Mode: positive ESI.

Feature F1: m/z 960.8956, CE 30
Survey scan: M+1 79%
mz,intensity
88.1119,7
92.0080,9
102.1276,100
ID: Ion formula probably C61H118NO6+. Retention time: 1577 s.

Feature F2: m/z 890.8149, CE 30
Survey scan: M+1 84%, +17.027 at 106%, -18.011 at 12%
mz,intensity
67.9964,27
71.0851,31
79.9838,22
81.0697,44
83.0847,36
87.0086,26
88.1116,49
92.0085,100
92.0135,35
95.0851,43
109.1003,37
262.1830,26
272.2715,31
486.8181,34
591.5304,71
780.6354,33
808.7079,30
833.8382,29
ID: Assigned ions: 109.1003 C8H13+, 95.0851 C7H11+, 83.0847 C6H11+, 81.0697 C6H9+, 71.0851 C5H11+. Ion formula probably C56H108NO6+. Retention time: 1570 s.

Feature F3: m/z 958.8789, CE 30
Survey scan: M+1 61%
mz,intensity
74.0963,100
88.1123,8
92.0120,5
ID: Ion formula probably C61H116NO6+. Retention time: 1564 s.

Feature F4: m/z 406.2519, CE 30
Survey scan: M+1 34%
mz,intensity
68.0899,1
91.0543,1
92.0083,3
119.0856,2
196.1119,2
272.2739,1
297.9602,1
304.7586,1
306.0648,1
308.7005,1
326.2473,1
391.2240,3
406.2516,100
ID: The ion is C30H32N+. A better scan would help confirm this. Retention time: 1571 s.

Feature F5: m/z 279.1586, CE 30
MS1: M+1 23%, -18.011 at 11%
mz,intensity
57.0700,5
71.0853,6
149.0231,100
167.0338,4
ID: Peaks explained: 149.0231 C8H5O3+, 71.0853 C5H11+, 57.0700 C4H9+. Tentatively MEHP, CCCCC(CC)COC(=O)c1ccccc1C(=O)O (C16H22O4, [M+H]+). Likely class: Benzene and substituted derivatives. Retention time: 1572 s.
Possible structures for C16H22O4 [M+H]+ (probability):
- 66% MEHP, CCCCC(CC)COC(=O)c1ccccc1C(=O)O
- 4% Octyl hydrogen phthalate, CCCCCCCCOC(=O)c1ccccc1C(=O)O
- 30% none of these

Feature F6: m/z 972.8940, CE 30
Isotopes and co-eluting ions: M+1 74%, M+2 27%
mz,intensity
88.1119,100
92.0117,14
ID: Ion formula probably C62H118NO6+. Retention time: 1569 s.

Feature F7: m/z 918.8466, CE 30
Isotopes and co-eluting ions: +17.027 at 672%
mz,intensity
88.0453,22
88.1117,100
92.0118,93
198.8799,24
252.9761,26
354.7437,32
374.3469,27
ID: Ion formula probably C58H112NO6+. Retention time: 1574 s.

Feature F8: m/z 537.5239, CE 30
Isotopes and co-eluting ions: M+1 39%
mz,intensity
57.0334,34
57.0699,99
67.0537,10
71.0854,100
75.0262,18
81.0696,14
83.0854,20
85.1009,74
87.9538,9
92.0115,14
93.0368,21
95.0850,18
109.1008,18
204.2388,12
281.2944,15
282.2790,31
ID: Main product ions: 85.1009 C6H13+, 71.0854 C5H11+, 57.0699 C4H9+, 57.0334 C3H5O+. Ion formula probably C35H69O3+. Retention time: 1576 s.

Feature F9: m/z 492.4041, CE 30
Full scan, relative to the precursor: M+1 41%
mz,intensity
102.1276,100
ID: Ion formula probably C30H54NO4+. Retention time: 1571 s.

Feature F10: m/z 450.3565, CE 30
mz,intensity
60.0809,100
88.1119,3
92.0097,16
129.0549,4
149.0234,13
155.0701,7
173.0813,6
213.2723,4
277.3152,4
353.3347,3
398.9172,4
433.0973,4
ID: The ion is C27H48NO4+. A better scan would help confirm this. Retention time: 1576 s.

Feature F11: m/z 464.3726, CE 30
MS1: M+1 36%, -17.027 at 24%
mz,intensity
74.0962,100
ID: Ion formula probably C28H50NO4+. Retention time: 1569 s.

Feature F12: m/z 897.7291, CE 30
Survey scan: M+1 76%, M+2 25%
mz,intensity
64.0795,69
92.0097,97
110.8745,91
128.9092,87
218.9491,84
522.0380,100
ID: The ion is C55H102KO6+. This ion alone may not settle the call. Some main peaks are unassigned, so the spectrum may be mixed. Retention time: 1572 s.

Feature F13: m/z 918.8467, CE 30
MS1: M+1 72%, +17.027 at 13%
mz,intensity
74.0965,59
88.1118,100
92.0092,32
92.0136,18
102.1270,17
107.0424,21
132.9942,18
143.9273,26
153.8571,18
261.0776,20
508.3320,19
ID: Ion formula probably C58H112NO6+. Likely class: Glycerolipids. Retention time: 1566 s.

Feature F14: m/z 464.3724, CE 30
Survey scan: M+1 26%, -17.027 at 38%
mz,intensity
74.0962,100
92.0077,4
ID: Ion formula probably C28H50NO4+. Likely class: Steroids and steroid derivatives. Retention time: 1576 s.

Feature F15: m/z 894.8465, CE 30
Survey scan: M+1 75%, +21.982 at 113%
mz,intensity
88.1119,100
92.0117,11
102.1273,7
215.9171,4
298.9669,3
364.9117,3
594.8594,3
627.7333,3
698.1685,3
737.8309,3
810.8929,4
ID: Ion formula probably C56H112NO6+. A better scan would help confirm this. Retention time: 1569 s.

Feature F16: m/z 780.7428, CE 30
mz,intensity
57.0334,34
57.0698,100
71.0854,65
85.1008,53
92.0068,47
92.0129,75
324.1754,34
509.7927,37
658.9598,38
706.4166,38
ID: Assigned ions: 85.1008 C6H13+, 71.0854 C5H11+, 57.0698 C4H9+, 57.0334 C3H5O+. Ion formula probably C49H98NO5+. Retention time: 1568 s.

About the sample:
Species: Mus musculus
Acquired on: Thermo Q Exactive Orbitrap
Preparation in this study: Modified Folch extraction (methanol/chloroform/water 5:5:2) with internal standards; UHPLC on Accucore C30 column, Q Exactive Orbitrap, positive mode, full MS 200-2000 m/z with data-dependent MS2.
Material: differentiated adipocytes (cultured cells)
Time: 96 h
Treatment: even-chain fatty acid mix (FA 16:0, FA 16:1(9Z))
Dose: 100 uM
Genotype: wild type
Strain: 3T3-L1
Dataset: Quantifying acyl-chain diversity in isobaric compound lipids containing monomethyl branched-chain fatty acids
